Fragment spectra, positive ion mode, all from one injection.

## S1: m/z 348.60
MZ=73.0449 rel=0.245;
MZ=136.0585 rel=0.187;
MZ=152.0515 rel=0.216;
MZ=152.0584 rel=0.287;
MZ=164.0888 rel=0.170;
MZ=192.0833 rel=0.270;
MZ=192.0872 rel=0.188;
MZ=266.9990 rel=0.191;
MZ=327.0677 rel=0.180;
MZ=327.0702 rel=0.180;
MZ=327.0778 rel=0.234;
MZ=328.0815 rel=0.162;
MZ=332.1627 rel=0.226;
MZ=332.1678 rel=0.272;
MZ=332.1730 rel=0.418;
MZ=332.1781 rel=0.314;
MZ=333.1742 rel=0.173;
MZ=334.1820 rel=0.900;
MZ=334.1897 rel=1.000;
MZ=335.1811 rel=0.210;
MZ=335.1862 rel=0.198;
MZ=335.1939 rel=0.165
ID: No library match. No confident formula. RT 548 s.

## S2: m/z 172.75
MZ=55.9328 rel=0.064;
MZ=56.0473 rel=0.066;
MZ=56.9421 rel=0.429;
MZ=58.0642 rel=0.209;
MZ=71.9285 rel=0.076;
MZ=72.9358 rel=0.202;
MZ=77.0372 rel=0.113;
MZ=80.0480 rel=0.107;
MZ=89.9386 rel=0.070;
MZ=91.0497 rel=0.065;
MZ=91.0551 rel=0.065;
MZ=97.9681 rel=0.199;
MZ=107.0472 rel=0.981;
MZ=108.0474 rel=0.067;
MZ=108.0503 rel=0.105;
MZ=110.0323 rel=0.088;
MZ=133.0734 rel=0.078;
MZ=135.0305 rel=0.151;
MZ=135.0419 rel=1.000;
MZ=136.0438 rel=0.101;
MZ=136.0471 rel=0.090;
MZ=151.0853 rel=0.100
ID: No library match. No confident formula. RT 548 s.

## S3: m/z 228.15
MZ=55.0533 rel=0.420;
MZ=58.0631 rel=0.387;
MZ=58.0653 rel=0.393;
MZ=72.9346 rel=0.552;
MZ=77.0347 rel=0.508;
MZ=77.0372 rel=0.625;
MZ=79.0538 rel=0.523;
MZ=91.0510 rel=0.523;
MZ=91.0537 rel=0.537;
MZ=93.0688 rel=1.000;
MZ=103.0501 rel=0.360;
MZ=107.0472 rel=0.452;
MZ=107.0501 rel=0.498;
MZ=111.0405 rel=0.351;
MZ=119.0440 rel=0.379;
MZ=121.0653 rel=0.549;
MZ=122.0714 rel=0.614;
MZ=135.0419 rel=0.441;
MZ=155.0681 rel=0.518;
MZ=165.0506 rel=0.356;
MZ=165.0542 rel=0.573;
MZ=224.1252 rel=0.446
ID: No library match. No confident formula. Fragments with one fitting formula: 122.0714 C6H8N3+, 58.0653 C3H8N+. RT 548 s.

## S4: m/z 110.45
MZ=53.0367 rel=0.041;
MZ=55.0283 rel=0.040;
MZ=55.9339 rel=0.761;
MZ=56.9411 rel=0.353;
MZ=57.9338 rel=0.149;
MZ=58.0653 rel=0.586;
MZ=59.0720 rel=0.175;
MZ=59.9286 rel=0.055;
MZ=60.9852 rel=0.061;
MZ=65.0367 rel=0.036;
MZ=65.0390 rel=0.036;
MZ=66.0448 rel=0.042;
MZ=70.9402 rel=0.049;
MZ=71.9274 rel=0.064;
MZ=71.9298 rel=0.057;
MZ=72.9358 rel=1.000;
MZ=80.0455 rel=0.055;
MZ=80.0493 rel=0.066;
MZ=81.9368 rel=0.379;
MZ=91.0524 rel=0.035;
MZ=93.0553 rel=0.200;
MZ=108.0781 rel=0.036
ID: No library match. No confident formula. RT 549 s.

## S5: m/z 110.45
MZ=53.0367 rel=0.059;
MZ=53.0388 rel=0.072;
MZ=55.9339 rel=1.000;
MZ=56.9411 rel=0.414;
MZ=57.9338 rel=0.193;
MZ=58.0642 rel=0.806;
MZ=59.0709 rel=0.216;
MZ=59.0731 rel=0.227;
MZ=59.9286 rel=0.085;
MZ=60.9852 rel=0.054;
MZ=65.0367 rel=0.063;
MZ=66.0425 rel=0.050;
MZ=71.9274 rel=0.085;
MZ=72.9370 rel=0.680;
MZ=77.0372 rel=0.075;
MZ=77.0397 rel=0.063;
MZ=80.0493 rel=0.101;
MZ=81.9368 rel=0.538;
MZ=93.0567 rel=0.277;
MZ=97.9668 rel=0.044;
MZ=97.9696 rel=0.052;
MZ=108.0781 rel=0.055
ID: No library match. No confident formula. RT 549 s.

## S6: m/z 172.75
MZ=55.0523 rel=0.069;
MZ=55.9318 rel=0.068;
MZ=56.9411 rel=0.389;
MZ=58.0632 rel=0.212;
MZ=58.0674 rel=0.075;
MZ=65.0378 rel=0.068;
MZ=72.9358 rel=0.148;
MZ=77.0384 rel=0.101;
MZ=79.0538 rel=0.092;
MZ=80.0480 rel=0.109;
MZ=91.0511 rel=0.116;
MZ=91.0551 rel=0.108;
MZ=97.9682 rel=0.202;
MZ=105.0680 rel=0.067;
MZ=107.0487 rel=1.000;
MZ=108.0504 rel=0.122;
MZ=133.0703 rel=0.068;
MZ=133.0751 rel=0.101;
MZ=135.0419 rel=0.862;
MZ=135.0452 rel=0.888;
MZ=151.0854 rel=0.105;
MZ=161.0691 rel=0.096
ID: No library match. No confident formula. RT 549 s.

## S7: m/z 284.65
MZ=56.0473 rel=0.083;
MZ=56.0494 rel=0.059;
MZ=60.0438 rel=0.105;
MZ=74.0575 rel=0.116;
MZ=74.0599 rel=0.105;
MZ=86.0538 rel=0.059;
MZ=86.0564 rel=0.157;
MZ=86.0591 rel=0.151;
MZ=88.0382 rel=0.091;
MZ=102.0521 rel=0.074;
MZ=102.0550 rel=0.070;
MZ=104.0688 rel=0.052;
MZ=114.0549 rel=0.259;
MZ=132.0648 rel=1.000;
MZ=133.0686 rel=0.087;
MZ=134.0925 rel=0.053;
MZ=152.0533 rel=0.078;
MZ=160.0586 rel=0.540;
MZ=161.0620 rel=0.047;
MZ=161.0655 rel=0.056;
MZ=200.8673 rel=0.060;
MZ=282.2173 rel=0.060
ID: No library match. No confident formula. Fragments with one fitting formula: 74.0599 C3H8NO+, 56.0494 C3H6N+. RT 549 s.

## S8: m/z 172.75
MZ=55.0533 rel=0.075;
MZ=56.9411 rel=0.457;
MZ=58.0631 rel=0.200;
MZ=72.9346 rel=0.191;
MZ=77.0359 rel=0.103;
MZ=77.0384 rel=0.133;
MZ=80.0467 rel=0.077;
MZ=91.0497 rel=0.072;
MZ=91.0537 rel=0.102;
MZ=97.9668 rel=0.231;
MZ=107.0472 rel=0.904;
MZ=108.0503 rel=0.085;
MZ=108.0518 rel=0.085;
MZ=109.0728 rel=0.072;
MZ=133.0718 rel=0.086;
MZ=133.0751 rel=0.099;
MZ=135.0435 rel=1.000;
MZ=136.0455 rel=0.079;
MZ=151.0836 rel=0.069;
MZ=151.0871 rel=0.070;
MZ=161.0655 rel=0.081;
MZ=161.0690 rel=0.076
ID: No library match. No confident formula. RT 550 s.

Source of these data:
Organism listed for the study: Water
Study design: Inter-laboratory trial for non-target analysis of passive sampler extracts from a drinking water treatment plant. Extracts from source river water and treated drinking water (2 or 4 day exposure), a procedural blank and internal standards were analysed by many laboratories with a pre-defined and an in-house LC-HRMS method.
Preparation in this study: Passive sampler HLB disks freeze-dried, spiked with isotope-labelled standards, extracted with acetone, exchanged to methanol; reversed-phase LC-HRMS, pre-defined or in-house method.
Sample: method: in-house method, reversed-phase LC-HRMS; material: river water passive sampler extract
Accession: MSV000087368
